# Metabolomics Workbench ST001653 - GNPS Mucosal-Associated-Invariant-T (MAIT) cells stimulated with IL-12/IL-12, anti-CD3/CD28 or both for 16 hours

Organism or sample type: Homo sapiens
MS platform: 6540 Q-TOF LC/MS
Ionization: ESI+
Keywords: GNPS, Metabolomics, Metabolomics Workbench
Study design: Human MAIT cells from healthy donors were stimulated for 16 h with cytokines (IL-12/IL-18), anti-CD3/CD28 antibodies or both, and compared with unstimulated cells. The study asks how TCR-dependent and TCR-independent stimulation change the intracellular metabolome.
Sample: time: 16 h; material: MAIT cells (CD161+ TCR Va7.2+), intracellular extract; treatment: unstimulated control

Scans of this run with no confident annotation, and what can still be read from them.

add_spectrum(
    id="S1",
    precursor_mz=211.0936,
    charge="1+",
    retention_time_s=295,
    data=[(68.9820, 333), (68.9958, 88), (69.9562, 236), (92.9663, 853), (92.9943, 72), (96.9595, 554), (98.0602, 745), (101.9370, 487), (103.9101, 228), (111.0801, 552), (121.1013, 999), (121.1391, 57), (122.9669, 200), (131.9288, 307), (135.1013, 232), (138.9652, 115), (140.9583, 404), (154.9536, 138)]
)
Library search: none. No formula scored well. Small ions: 135.1013 C6H15O3+.

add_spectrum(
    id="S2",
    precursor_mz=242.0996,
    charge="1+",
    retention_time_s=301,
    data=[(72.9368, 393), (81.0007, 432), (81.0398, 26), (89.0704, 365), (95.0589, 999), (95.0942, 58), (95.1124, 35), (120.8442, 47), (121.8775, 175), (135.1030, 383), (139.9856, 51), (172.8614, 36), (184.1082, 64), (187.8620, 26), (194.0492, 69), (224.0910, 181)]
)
Composition C9H17NNaO5+; not identified further. This ion alone may not settle the call.

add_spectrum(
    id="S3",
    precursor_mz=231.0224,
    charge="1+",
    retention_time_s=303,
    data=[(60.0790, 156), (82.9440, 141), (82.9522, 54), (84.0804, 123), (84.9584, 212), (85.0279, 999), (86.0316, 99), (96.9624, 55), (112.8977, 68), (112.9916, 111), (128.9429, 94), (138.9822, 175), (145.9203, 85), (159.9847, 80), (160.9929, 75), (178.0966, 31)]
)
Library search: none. No formula scored well.

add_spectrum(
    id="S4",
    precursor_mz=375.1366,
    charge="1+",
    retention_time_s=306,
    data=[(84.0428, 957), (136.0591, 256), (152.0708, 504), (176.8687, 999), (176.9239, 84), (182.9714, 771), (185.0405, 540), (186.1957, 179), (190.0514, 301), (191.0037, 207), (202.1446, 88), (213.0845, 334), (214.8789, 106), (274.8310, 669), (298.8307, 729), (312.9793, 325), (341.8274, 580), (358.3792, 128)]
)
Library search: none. No formula scored well. Neutral losses: C6H10O5 to 213.0845. Small ions: 152.0708 C8H10NO2+.

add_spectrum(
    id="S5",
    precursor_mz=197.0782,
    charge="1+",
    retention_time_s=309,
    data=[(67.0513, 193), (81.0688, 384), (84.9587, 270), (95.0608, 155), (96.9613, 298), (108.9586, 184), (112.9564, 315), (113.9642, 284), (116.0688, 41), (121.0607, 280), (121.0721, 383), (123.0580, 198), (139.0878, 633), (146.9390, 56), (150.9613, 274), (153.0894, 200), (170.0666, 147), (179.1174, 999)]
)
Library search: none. No formula scored well. Neutral losses: HCN to 170.0666, CO2 to 153.0894. Small ions: 95.0608 C5H7N2+, 81.0688 C6H9+.

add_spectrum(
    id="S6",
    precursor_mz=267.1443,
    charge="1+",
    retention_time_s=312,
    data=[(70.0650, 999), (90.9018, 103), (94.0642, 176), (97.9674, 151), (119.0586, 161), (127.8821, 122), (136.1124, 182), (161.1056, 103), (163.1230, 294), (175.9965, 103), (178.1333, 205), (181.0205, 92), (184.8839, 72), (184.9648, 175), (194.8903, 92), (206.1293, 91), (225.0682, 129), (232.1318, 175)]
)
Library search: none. Candidate ion formulas, none certain: C12H19N4O3+ (score 0.13, explains 45%). Small ions: 136.1124 C9H14N+, 94.0642 C6H8N+, 70.0650 C4H8N+. Possible markers: 70.0650 (proline immonium).

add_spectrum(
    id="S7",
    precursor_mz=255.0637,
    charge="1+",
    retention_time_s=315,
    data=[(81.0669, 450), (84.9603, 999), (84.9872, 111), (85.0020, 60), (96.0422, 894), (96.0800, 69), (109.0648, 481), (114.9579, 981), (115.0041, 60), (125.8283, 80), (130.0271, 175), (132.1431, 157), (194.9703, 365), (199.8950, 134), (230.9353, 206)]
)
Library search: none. No formula scored well. Small ions: 109.0648 C7H9O+, 96.0800 C6H10N+.

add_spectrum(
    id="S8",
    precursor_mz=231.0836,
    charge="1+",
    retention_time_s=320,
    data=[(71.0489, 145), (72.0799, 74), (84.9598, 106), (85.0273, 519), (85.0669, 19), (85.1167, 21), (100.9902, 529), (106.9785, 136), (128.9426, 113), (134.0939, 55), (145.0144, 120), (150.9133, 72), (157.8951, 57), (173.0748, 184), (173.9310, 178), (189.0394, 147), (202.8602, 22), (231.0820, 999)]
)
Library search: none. No formula scored well. Small ions: 85.0273 C4H5O2+, 72.0799 C4H10N+.

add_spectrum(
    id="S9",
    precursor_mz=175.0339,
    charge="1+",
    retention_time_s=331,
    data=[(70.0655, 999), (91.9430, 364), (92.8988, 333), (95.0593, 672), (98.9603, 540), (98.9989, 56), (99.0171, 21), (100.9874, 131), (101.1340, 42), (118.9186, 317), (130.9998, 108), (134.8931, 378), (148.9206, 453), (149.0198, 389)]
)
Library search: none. No formula scored well.

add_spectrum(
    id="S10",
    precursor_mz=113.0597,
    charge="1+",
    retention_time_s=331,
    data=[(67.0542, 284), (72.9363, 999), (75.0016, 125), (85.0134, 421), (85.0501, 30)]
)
Ion C6H9O2+, likely [M+H]+ of C6H8O2; structure open. Much of the strong signal is not assigned to this ion.

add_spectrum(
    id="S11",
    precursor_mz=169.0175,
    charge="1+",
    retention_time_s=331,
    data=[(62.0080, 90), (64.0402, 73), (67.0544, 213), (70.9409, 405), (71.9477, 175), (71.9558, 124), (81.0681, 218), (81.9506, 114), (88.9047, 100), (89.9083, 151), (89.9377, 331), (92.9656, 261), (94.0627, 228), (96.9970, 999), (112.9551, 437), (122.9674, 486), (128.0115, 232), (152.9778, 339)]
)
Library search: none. No formula scored well. Neutral losses: C4H8 to 112.9551.

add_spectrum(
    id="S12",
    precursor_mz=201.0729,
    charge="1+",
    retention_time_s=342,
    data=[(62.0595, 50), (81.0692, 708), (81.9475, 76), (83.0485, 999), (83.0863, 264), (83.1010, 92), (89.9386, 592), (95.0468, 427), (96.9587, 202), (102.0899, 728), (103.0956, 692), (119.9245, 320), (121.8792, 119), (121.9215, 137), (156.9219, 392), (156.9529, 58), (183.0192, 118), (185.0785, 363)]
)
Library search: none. No formula scored well. Neutral losses: H3PO4 to 103.0956. Small ions: 62.0595 C2H8NO+.

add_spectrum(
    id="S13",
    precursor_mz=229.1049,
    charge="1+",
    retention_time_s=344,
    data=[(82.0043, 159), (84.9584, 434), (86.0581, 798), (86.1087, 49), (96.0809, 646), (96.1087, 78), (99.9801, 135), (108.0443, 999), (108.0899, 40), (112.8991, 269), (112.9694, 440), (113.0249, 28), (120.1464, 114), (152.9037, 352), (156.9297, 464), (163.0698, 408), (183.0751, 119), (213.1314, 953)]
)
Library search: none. No formula scored well. Small ions: 108.0443 C6H6NO+, 96.0809 C6H10N+.

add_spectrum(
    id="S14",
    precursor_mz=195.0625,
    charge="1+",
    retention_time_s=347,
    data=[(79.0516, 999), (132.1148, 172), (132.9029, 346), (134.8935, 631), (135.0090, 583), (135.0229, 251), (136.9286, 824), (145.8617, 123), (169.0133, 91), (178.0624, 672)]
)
Tentative composition C8H12NaO4+. Much of the strong signal is not assigned to this ion.

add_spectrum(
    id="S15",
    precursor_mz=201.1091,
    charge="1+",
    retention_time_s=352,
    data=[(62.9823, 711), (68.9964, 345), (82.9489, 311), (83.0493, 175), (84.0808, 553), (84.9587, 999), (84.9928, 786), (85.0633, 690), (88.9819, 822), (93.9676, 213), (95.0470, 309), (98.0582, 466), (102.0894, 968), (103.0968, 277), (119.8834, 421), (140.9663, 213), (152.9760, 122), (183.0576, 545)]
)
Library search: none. No formula scored well. Small ions: 103.0968 C3H11N4+, 84.0808 C5H10N+. Possible markers: 84.0808 (lysine or pipecolate immonium).
